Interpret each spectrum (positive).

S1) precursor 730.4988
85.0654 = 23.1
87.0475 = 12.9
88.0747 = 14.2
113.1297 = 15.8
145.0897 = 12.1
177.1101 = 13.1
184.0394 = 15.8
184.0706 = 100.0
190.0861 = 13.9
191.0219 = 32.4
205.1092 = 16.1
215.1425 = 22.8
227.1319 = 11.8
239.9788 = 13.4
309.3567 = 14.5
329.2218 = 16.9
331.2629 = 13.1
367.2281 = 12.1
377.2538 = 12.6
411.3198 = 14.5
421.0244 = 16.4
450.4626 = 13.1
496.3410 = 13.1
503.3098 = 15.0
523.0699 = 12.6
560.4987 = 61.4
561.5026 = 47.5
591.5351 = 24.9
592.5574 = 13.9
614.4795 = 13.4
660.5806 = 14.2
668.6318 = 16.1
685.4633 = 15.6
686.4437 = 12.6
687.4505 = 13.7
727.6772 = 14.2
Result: Small ions: 88.0747 C4H10NO+, 85.0654 C5H9O+. No confident formula. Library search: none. Eluted at 12.7 min.

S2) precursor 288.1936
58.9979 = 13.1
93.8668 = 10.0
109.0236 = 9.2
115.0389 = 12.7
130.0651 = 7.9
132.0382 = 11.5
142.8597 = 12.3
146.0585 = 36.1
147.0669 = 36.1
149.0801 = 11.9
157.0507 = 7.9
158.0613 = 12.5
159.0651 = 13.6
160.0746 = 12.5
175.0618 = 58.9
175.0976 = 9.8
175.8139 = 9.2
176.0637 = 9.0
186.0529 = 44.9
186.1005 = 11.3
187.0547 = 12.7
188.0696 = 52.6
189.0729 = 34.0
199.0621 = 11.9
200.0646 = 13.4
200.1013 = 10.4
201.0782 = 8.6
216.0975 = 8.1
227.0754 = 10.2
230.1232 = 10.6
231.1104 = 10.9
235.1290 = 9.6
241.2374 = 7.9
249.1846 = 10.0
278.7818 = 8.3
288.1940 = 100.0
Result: Tentative composition C18H26NO2+. Eluted at 12.2 min.

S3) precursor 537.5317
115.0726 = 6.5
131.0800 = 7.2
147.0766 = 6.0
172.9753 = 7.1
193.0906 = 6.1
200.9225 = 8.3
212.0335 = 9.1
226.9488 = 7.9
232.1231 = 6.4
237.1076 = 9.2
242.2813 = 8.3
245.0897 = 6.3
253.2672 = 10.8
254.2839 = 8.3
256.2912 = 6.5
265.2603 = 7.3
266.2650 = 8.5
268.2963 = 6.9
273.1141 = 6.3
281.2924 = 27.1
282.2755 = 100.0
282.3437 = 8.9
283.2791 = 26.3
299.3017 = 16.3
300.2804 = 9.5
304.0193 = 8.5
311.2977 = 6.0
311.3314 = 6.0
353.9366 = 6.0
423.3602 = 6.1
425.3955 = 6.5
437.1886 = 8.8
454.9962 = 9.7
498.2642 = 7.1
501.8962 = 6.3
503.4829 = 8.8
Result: Tentative composition C34H69N2O2+. Another ion of the same compound would help confirm this. Much of the strong signal is not assigned to this ion. Eluted at 12.4 min.

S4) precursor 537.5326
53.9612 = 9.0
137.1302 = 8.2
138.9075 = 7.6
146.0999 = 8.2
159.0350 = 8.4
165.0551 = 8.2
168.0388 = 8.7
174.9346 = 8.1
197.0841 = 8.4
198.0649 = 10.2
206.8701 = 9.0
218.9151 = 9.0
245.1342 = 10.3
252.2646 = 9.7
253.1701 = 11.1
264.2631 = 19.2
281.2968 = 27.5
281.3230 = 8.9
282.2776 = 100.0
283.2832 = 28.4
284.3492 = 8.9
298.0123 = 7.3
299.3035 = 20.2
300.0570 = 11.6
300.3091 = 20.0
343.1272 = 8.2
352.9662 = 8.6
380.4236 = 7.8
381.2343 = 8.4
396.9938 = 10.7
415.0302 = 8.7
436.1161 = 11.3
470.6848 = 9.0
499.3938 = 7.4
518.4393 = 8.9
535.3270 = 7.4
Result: Tentative composition C34H69N2O2+. This scan alone may not settle the call. Eluted at 11.9 min.

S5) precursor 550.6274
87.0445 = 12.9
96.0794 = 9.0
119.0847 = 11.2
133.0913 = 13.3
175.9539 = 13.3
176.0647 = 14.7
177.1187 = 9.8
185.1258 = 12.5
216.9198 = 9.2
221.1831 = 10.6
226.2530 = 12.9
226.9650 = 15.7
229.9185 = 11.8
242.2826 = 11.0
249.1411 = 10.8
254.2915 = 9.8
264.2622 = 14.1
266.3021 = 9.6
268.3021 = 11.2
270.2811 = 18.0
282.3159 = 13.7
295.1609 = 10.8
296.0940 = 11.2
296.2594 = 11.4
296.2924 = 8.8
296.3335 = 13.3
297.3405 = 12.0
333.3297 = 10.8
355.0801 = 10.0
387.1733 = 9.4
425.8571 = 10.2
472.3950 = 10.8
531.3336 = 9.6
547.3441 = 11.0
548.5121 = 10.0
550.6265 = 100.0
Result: Tentative composition C38H80N+. Much of the strong signal is not assigned to this ion. Eluted at 12.3 min.

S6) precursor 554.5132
87.0424 = 14.3 (C4H7O2+)
93.0653 = 7.7
121.0952 = 7.5
137.1277 = 9.7
147.0770 = 8.3
161.1099 = 7.7
212.2368 = 7.4 (C14H30N+)
223.0580 = 9.4
225.1442 = 8.4
231.7392 = 11.9
252.2663 = 48.3 (C17H34N+)
253.2723 = 13.1
255.2873 = 7.8
260.1701 = 8.3
264.2660 = 100.0 (C18H34N+)
265.2727 = 12.5
272.2564 = 8.7 (C16H34NO2+)
282.2792 = 13.1 (C18H36NO+)
282.3098 = 12.7
283.3174 = 9.8
289.1425 = 7.2
296.2575 = 9.4 (C18H34NO2+)
296.2883 = 7.8
311.2902 = 9.2
315.2697 = 7.5
474.4831 = 7.8
497.2012 = 8.0
506.4932 = 11.0 (C33H64NO2+ loss of CH4O2)
508.5151 = 8.1
518.4793 = 7.5
536.5062 = 8.6 (C34H66NO3+ loss of H2O)
537.4904 = 7.4 (C34H65O4+ loss of NH3)
550.6166 = 7.7
551.4058 = 8.3
551.6272 = 20.1
552.6326 = 7.5
Result: C34H68NO4+; most likely C34H67NO4 as [M+H]+. No structure assigned. Likely class: Sphingolipids. Estimated probability 0.74. Eluted at 11.9 min.

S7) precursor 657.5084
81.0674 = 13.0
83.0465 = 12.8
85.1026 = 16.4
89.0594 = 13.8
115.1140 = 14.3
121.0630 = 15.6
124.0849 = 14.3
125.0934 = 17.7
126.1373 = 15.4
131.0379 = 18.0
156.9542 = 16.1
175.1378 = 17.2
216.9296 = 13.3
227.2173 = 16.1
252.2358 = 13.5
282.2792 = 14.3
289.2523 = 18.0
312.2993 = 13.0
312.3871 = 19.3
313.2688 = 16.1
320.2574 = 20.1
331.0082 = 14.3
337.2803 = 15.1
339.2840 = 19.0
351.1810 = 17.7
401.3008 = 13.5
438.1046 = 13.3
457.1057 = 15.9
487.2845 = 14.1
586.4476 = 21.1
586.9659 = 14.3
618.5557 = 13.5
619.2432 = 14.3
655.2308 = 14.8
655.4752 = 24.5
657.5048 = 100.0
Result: Tentative composition C39H70NaO6+. Another ion of the same compound would help confirm this. Much of the strong signal is not assigned to this ion. Eluted at 11.8 min.

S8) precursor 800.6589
85.0911 = 8.1
93.0709 = 8.9 (C7H9+)
97.0970 = 8.6
120.0996 = 7.5
124.0199 = 8.7
127.0737 = 7.8 (C7H11O2+)
139.0878 = 8.6
146.9804 = 7.3
183.1182 = 7.8
185.1116 = 7.5
252.2747 = 12.9
264.2663 = 100.0 (C18H34N+)
265.2679 = 15.9
282.2784 = 17.3 (C18H36NO+)
290.2419 = 7.8
321.2665 = 8.7
356.3518 = 32.5 (C22H46NO2+)
377.0415 = 7.1
423.8970 = 7.1
453.3829 = 8.6
495.3849 = 7.5 (C26H55O8+)
590.5876 = 13.8 (C39H76NO2+)
591.5897 = 9.3
602.5866 = 79.8 (C40H76NO2+)
603.5869 = 11.6 (C44H75+)
604.5969 = 12.8 (C40H78NO2+)
620.5950 = 29.6 (C40H78NO3+)
621.6126 = 8.9 (C41H81O3+)
659.5133 = 7.4
672.6443 = 9.1 (C41H86NO5+)
695.4301 = 7.1
715.0048 = 7.8
781.8104 = 8.7
782.6501 = 13.6 (C46H88NO8+ loss of H2O)
783.6512 = 14.1
800.6490 = 10.5 (C46H90NO9+ precursor)
Result: C46H90NO9+; most likely C46H89NO9 as [M+H]+. No structure assigned. Estimated probability 0.74. Eluted at 12.5 min.

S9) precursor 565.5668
90.9722 = 7.6
105.0708 = 7.5 (C8H9+)
109.1111 = 7.8
111.0802 = 7.1 (C7H11O+)
115.0818 = 8.7
157.1208 = 7.7 (C9H17O2+)
165.9635 = 6.4
178.8242 = 6.3
192.9288 = 6.8
226.9515 = 6.9
240.2633 = 7.7
244.9668 = 6.9
253.2654 = 8.1
264.2673 = 51.6 (C18H34N+)
264.3100 = 11.2
265.2685 = 17.5
268.2686 = 6.2
281.2954 = 13.1 (C18H37N2+)
282.2807 = 100.0 (C18H36NO+)
282.3311 = 7.4
283.2817 = 16.5
295.0143 = 6.2
296.3235 = 6.8
299.3042 = 7.0 (C18H39N2O+)
300.2983 = 7.5
309.3250 = 16.4 (C20H41N2+)
310.3102 = 67.3 (C20H40NO+)
311.3121 = 11.6
317.0913 = 6.3
327.3356 = 12.9 (C20H43N2O+)
328.3346 = 10.9
339.1552 = 9.0
469.4706 = 7.8 (C29H61N2O2+ loss of C7H12)
476.1403 = 6.8
501.0054 = 7.2
562.3261 = 8.6
Result: Tentatively N-[2-(hexadecanoylamino)ethyl]octadecanamide, CCCCCCCCCCCCCCCCCC(=O)NCCNC(=O)CCCCCCCCCCCCCCC or a related isomer (C36H72N2O2, [M+H]+). Estimated probability 0.59. Eluted at 11.8 min.
Candidates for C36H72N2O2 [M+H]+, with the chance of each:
0.59 N-[2-(hexadecanoylamino)ethyl]octadecanamide, CCCCCCCCCCCCCCCCCC(=O)NCCNC(=O)CCCCCCCCCCCCCCC
0.41 other

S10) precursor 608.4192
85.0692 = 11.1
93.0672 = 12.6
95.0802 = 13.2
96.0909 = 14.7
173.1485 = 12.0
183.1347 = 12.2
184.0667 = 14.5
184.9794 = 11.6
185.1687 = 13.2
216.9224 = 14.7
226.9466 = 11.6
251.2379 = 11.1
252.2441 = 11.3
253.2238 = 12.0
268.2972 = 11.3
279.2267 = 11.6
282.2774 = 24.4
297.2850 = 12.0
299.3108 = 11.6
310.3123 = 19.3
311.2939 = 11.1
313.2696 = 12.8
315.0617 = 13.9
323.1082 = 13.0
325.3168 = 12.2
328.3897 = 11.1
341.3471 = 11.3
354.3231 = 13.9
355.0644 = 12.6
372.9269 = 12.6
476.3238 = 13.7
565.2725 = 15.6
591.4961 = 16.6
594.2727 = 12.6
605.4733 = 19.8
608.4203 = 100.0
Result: Tentative composition C38H55N3NaO2+. Another ion of the same compound would help confirm this. Eluted at 11.8 min.

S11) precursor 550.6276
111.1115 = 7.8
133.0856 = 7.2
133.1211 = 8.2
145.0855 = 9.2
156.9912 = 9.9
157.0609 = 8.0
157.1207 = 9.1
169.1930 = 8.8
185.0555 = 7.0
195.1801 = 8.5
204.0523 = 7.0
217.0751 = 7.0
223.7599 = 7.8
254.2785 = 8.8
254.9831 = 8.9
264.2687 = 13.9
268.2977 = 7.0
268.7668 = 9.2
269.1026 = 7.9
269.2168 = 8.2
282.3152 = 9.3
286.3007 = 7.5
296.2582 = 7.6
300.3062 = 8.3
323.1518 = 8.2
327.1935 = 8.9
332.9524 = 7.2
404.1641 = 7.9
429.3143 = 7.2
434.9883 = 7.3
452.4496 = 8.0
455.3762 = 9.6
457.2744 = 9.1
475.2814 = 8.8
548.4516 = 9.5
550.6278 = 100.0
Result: Tentative composition C38H80N+. Eluted at 12.8 min.

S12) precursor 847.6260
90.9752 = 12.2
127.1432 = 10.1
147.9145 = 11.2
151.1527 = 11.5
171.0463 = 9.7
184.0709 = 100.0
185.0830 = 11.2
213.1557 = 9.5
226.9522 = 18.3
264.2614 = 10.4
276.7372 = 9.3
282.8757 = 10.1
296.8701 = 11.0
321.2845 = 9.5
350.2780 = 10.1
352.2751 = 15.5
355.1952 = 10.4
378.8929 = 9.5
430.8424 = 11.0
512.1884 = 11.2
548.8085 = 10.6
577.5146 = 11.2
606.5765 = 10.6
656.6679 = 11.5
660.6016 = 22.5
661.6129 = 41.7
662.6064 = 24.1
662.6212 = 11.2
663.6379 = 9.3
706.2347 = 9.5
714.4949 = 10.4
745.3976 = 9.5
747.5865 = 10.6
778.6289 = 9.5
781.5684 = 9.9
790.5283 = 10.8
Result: A weak lead: PS 40:1, C46H88NO10P, [M+H]+. What was isolated is the M+1 isotope of that ion. Estimated probability 0.64. Eluted at 13.4 min.

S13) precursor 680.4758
82.9392 = 12.0
90.9809 = 14.8
117.0884 = 9.4
157.1253 = 10.6
167.0402 = 13.1
177.1288 = 12.8
216.9164 = 11.1
245.1278 = 10.6 (C12H22O3P+)
252.2597 = 18.2
264.2674 = 25.7 (C18H34N+)
265.2676 = 10.6
282.2744 = 15.7
287.9572 = 11.3
292.3033 = 11.7
310.3054 = 9.6
336.3591 = 10.4 (C23H46N+)
409.4597 = 10.6
449.4089 = 10.4
495.1509 = 9.4
495.2692 = 69.1
496.2664 = 28.7
497.2690 = 14.6
505.2836 = 12.8
551.3278 = 80.6 (C34H48O4P+)
552.3336 = 17.2
570.5591 = 9.8
607.3920 = 100.0 (C38H56O4P+ loss of C4H11N)
608.3949 = 27.0
663.4507 = 52.8 (C42H64O4P+ loss of NH3)
664.4554 = 28.7
664.5624 = 12.0
665.4443 = 11.1
676.7532 = 9.6
677.5386 = 13.5
677.6586 = 10.4
678.4035 = 12.4
Result: Tentative composition C42H67NO4P+. Likely class: Organic phosphoric acids and derivatives. This scan alone may not settle the call. Estimated probability 0.84. Eluted at 12.9 min.

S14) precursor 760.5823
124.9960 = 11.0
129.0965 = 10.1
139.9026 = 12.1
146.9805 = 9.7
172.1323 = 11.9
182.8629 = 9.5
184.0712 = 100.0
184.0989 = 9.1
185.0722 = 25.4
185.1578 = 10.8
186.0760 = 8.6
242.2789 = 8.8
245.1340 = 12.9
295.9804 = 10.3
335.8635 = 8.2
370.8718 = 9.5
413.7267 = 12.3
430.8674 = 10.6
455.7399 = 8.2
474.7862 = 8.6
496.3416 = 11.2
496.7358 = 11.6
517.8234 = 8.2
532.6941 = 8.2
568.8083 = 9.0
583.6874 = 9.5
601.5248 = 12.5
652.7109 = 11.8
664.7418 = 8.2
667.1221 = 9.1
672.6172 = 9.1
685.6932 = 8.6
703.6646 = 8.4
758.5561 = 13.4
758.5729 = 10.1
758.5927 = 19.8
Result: Likely the lipid PC 34:1 (C42H82NO8P, [M+H]+). Eluted at 13.5 min.

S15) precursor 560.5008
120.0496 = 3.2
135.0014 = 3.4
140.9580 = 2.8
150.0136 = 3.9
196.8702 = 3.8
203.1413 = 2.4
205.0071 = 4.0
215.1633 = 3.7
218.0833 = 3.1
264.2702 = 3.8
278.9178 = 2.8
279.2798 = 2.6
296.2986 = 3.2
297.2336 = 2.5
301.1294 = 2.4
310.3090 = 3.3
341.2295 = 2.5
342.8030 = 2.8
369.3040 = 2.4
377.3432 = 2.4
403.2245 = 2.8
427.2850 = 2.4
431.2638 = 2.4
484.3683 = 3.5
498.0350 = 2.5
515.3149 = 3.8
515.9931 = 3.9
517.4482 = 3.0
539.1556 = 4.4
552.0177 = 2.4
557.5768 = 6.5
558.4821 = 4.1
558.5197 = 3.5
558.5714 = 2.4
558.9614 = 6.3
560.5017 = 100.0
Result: Ion formula C34H67NNaO3+; adduct and structure open. Another ion of the same compound would help confirm this. Eluted at 12.6 min.

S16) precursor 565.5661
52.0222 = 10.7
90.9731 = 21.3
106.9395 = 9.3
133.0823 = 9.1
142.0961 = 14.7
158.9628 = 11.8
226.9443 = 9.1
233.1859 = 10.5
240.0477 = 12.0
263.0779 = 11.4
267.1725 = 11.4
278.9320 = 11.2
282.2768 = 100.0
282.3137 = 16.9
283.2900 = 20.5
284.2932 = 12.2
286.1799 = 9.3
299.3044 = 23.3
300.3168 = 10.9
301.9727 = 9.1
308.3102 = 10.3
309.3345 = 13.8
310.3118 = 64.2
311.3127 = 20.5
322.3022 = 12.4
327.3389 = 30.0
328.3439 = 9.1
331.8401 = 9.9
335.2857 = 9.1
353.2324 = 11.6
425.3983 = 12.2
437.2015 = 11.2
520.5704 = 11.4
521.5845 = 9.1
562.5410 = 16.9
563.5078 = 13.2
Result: Tentative composition C36H73N2O2+. Eluted at 12.4 min.

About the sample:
Species named by the depositors: Homo sapiens
Acquired on: maXis
Preparation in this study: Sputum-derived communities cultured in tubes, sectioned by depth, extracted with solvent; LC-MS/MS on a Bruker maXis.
Material: sputum culture section
Treatment: untreated
Study: 3D WinCF Tubes
